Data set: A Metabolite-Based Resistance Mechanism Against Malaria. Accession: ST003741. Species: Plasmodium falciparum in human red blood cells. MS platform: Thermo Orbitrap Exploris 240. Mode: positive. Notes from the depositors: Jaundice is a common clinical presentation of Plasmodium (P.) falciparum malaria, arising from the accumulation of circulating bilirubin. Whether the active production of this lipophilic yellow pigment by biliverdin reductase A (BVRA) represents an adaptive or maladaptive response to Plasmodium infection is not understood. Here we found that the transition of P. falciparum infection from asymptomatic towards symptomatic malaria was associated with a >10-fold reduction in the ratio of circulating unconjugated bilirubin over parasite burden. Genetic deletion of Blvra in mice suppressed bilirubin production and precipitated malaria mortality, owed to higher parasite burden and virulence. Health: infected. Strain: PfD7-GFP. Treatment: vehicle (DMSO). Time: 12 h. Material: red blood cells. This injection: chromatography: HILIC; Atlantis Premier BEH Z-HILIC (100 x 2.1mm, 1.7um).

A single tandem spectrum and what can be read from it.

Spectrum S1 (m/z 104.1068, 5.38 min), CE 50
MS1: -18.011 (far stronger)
104.1068;100 [precursor]
63.9450;9
60.0808;19 [C3H10N+ protonated trimethylamine]
58.0652;20 [C3H8N+ dimethyliminium]
Interpretation: [M]+ of C5H14NO, probably Choline, C[N+](C)(C)CCO. Class: Organonitrogen compounds. (p = 0.71).
Structure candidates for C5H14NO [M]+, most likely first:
  Choline, C[N+](C)(C)CCO, p=71%
  other, p=29%
